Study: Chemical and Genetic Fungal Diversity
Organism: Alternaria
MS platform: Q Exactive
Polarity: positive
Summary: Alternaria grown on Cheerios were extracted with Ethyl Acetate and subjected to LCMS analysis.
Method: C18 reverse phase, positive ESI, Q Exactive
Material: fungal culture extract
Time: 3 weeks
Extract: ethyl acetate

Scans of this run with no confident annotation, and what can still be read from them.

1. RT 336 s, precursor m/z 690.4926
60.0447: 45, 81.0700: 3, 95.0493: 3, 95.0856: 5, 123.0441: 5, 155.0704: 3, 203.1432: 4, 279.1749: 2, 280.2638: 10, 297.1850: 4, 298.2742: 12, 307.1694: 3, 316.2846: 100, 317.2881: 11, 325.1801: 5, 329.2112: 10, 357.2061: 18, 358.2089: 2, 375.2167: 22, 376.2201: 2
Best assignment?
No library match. Candidate ion formulas, none certain: C40H68NO8+, score 0.49. By mass alone: 60.0447 C2H6NO+.

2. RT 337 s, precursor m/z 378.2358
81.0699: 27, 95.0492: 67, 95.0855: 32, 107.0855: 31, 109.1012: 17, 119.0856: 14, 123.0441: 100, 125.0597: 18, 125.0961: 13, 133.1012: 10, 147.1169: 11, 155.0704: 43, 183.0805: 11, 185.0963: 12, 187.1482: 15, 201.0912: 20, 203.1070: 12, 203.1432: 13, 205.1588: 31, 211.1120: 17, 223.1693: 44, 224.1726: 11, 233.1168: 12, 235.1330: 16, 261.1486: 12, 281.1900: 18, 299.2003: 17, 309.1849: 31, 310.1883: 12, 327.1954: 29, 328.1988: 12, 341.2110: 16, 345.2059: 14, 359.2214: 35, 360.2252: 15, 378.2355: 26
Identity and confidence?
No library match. Formula: undetermined. By mass alone: 155.0704 C8H11O3+, 147.1169 C11H15+, 133.1012 C10H13+, 125.0961 C8H13O+, 125.0597 C7H9O2+, 123.0441 C7H7O2+, 119.0856 C9H11+, 109.1012 C8H13+, 107.0855 C8H11+, 95.0855 C7H11+, 95.0492 C6H7O+, 81.0699 C6H9+.

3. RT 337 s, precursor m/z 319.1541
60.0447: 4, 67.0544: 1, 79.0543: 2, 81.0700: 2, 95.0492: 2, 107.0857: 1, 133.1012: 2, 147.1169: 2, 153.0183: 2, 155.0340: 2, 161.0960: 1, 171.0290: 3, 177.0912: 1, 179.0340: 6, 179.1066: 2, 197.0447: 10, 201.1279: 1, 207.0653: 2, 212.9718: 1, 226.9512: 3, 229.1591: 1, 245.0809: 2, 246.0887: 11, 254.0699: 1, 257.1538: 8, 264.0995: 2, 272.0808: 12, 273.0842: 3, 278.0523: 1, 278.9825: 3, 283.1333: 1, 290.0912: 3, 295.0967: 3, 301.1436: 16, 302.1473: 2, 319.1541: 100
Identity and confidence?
Ion C18H23O5+, likely [M+H]+ of C18H22O5; structure open. (p = 0.81).
Peaks: 67.0544 C5H7+; 79.0543 C6H7+; 81.0700 C6H9+; 95.0492 C6H7O+; 107.0857 C8H11+; 133.1012 C10H13+ (loss of C8H10O5); 147.1169 C11H15+ (loss of C7H8O5); 153.0183 C7H5O4+ (loss of C11H18O); 155.0340 C7H7O4+ (loss of C11H16O); 161.0960 C11H13O+ (loss of C7H10O4); 171.0290 C7H7O5+ (loss of C11H16); 177.0912 C11H13O2+ (loss of C7H10O3); 179.0340 C9H7O4+ (loss of C9H16O); 179.1066 C11H15O2+ (loss of C7H8O3); 197.0447 C9H9O5+ (loss of C9H14); 201.1279 C14H17O+ (loss of C4H6O4); 207.0653 C11H11O4+ (loss of C7H12O); 229.1591 C16H21O+ (loss of C2H2O4); 245.0809 C14H13O4+ (loss of C4H10O); 246.0887 C14H14O4+•; 257.1538 C17H21O2+ (loss of CH2O3); 283.1333 C18H19O3+ (loss of 2 H2O); 301.1436 C18H21O4+ (loss of H2O); 319.1541 C18H23O5+ precursor

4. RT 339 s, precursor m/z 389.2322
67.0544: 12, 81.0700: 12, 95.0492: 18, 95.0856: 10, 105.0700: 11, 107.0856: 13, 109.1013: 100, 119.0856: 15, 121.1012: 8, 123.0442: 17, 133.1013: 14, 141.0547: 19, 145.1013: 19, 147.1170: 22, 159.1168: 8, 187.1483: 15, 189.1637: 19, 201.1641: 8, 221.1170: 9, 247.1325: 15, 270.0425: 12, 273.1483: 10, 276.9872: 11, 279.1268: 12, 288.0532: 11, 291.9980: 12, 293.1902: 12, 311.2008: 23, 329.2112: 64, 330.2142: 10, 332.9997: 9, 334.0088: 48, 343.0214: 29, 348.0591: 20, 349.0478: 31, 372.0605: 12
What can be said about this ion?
Ion C23H33O5+, likely [M+H]+ of C23H32O5; structure open. (p = 0.85).
Peaks: 67.0544 C5H7+; 81.0700 C6H9+; 95.0492 C6H7O+; 95.0856 C7H11+; 105.0700 C8H9+; 107.0856 C8H11+; 109.1013 C8H13+; 119.0856 C9H11+; 121.1012 C9H13+; 123.0442 C7H7O2+; 133.1013 C10H13+; 141.0547 C7H9O3+; 145.1013 C11H13+; 147.1170 C11H15+; 159.1168 C12H15+; 187.1483 C14H19+; 189.1637 C14H21+; 201.1641 C15H21+ (loss of C8H12O5); 221.1170 C13H17O3+ (loss of C10H16O2); 247.1325 C15H19O3+ (loss of C8H14O2); 273.1483 C17H21O3+ (loss of C6H12O2); 293.1902 C21H25O+ (loss of C2H8O4); 311.2008 C21H27O2+ (loss of C2H6O3); 329.2112 C21H29O3+ (loss of C2H4O2)
Structure candidates for C23H32O5 [M+H]+, most likely first: Tricycloalternarene b, CC(=O)OCC(C)=CCCC(C)C1=CCC2(C)OC3=C(CC12)C(=O)C(O)CC3: 11%; CC(=O)OC(C)(C)C=CCC(C)C1=CCC2(C)OC3=C(CC12)C(=O)C(O)CC3 (in silico): 4%; CC(=O)OCC(C)=CCCC(C)C1=CCC2(C)OC3=C(CC12)C(=O)CCC3O (in silico): 4%; not listed: 81%

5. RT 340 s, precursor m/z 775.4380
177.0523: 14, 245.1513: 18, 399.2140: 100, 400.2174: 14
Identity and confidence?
Best ion formula, uncertain: C44H64NaO10+. Another ion of the same compound would help confirm this. (p = 0.51).
Peaks: 177.0523 C8H10NaO3+; 245.1513 C14H22NaO2+; 399.2140 C22H32NaO5+

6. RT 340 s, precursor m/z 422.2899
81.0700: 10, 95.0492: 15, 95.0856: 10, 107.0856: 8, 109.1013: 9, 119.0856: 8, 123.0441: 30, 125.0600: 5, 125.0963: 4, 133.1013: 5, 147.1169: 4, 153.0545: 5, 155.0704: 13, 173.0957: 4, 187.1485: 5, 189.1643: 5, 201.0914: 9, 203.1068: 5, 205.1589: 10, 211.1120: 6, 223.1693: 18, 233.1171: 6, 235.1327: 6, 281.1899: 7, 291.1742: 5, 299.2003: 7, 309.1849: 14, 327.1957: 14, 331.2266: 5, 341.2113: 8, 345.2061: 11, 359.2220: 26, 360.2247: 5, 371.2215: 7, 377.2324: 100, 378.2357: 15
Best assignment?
Ion C24H40NO5+, likely [M+NH4]+ of C24H36O5; structure open. (p = 0.88).
Peaks: 81.0700 C6H9+; 95.0492 C6H7O+; 95.0856 C7H11+; 107.0856 C8H11+; 109.1013 C8H13+; 119.0856 C9H11+; 123.0441 C7H7O2+; 125.0600 C7H9O2+; 125.0963 C8H13O+; 133.1013 C10H13+; 147.1169 C11H15+; 153.0545 C8H9O3+; 155.0704 C8H11O3+; 173.0957 C12H13O+; 187.1485 C14H19+; 189.1643 C14H21+; 201.0914 C13H13O2+; 203.1068 C13H15O2+; 205.1589 C14H21O+; 211.1120 C15H15O+; 223.1693 C14H23O2+ (loss of C10H17NO3); 233.1171 C14H17O3+ (loss of C10H23NO2); 235.1327 C14H19O3+ (loss of C10H21NO2); 291.1742 C21H23O+ (loss of C3H17NO4); 309.1849 C21H25O2+ (loss of C3H15NO3); 327.1957 C21H27O3+ (loss of C3H13NO2); 331.2266 C21H31O3+ (loss of C3H9NO2); 341.2113 C22H29O3+ (loss of C2H11NO2); 345.2061 C21H29O4+ (loss of C3H11NO); 359.2220 C22H31O4+ (loss of C2H9NO); 377.2324 C22H33O5+ (loss of C2H7N)

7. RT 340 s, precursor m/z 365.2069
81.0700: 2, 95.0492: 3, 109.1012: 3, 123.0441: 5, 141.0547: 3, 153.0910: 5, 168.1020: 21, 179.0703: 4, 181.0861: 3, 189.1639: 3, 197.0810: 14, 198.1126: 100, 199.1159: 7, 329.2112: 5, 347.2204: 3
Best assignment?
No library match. Candidate ion formulas, none certain: C19H29N2O5+, score 0.42. By mass alone: 123.0441 C7H7O2+.

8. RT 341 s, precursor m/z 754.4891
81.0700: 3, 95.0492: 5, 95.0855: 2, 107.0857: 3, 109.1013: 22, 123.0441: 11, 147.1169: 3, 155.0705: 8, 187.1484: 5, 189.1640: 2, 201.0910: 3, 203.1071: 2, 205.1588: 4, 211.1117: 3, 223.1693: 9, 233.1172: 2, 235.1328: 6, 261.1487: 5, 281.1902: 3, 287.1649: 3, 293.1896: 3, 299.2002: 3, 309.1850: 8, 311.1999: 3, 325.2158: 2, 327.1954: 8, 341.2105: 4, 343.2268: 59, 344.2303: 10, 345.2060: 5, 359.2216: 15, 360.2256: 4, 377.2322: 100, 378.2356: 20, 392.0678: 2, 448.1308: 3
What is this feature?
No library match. Candidate ion formulas, none certain: C44H68NO9+, score 0.62. The first would be C44H67NO9 as [M+H]+. Under C44H68NO9+: fragment formulas: 377.2322 C22H33O5+, 359.2216 C22H31O4+, 345.2060 C21H29O4+, 343.2268 C22H31O3+, 341.2105 C22H29O3+, 327.1954 C21H27O3+, 309.1850 C21H25O2+, 261.1487 C16H21O3+, 235.1328 C14H19O3+, 223.1693 C14H23O2+, 205.1588 C14H21O+, 187.1484 C14H19+, 155.0705 C8H11O3+, 123.0441 C7H7O2+, 109.1013 C8H13+, 95.0492 C6H7O+.

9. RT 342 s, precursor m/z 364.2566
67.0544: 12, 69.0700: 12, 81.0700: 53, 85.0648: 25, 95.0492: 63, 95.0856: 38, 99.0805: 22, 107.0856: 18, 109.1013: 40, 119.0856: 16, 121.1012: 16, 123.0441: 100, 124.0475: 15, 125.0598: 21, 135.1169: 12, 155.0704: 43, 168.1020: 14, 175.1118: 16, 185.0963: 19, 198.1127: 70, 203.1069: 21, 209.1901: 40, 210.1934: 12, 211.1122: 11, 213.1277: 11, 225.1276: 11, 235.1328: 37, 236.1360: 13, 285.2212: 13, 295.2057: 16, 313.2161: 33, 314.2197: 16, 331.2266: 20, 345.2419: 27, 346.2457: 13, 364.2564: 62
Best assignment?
Best ion formula, uncertain: C22H35O4+. What was isolated is the M+1 isotope of that ion. (p = 0.67)

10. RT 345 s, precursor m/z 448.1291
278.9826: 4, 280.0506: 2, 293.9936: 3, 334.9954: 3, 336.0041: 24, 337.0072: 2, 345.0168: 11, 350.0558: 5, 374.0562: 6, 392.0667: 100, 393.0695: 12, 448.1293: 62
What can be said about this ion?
Reads as metal adduct ion. (p = 0.50)

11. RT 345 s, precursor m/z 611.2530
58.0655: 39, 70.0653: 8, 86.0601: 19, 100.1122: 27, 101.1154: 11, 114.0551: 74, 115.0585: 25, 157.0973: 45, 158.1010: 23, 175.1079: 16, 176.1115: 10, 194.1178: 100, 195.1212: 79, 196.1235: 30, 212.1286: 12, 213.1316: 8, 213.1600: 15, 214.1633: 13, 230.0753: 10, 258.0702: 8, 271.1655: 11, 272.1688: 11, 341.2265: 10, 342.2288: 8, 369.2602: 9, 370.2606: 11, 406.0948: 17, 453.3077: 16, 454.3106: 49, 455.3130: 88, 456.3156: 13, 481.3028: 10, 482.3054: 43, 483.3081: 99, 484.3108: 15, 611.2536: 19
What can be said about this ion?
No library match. Formula: undetermined. By mass alone: 157.0973 C7H13N2O2+, 114.0551 C5H8NO2+, 100.1122 C6H14N+, 86.0601 C4H8NO+, 70.0653 C4H8N+, 58.0655 C3H8N+.

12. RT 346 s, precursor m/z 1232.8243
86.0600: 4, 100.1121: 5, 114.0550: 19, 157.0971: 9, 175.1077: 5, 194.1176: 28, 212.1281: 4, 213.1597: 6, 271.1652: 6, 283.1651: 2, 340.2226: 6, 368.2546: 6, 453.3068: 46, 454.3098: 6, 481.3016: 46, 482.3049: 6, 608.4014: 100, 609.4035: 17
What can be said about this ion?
Ion C62H110N11O14+, likely [2M+NH4]+ of C31H53N5O7; structure open. Another ion of the same compound would help confirm this. (p = 0.91).
Peaks: 86.0600 C4H8NO+; 100.1121 C6H14N+; 114.0550 C5H8NO2+; 157.0971 C7H13N2O2+; 175.1077 C7H15N2O3+; 194.1176 C11H16NO2+; 213.1597 C11H21N2O2+; 271.1652 C13H23N2O4+; 340.2226 C17H30N3O4+

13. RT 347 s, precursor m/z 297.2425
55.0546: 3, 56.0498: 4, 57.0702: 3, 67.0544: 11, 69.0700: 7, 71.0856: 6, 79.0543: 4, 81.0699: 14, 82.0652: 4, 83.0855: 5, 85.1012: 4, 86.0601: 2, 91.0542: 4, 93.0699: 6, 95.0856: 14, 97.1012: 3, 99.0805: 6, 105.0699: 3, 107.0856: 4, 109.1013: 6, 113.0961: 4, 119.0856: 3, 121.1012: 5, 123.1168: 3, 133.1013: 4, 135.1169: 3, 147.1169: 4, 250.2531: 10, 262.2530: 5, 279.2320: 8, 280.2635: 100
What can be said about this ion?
Composition C18H33O3+; not identified further. Some main peaks are unassigned, so the spectrum may be mixed.

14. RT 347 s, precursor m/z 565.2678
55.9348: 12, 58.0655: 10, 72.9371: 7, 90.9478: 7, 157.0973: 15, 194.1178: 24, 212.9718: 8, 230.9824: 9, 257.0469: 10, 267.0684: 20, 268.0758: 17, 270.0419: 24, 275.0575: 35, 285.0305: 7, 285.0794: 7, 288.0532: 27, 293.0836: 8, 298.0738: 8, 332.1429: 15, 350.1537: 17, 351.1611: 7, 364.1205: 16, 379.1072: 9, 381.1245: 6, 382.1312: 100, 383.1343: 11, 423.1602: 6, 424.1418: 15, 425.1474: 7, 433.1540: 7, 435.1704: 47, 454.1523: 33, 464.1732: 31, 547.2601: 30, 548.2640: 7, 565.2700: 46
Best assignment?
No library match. Candidate ion formulas, none certain: C35H37N2O5+, score 0.12. By mass alone: 157.0973 C7H13N2O2+, 58.0655 C3H8N+.

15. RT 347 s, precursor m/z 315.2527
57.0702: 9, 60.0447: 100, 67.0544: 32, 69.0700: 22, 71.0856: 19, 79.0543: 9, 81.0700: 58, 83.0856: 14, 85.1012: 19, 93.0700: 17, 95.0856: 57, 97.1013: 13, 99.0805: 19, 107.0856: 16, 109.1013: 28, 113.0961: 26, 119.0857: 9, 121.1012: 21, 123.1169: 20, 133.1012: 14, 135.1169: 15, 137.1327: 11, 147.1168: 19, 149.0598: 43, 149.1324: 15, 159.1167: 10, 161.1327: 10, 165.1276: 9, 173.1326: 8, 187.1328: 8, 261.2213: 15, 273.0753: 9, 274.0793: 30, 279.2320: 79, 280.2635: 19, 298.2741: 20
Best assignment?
Composition C18H35O4+; not identified further. (p = 1.00).
Peaks: 57.0702 C4H9+; 67.0544 C5H7+; 69.0700 C5H9+; 71.0856 C5H11+; 79.0543 C6H7+; 81.0700 C6H9+; 83.0856 C6H11+; 85.1012 C6H13+; 93.0700 C7H9+; 95.0856 C7H11+; 97.1013 C7H13+; 99.0805 C6H11O+; 107.0856 C8H11+; 109.1013 C8H13+; 113.0961 C7H13O+; 119.0857 C9H11+ (loss of C9H24O4); 121.1012 C9H13+ (loss of C9H22O4); 123.1169 C9H15+ (loss of C9H20O4); 133.1012 C10H13+ (loss of C8H22O4); 135.1169 C10H15+ (loss of C8H20O4); 137.1327 C10H17+ (loss of C8H18O4); 147.1168 C11H15+ (loss of C7H20O4); 149.1324 C11H17+ (loss of C7H18O4); 159.1167 C12H15+ (loss of C6H20O4); 161.1327 C12H17+ (loss of C6H18O4); 165.1276 C11H17O+ (loss of C7H18O3); 173.1326 C13H17+ (loss of C5H18O4); 187.1328 C10H19O3+ (loss of C8H16O); 261.2213 C18H29O+ (loss of 3 H2O); 279.2320 C18H31O2+ (loss of 2 H2O)

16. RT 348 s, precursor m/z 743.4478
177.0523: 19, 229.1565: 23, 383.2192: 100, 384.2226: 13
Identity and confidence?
Best ion formula, uncertain: C44H64NaO8+. (p = 0.81).
Peaks: 177.0523 C8H10NaO3+; 229.1565 C14H22NaO+; 383.2192 C22H32NaO4+
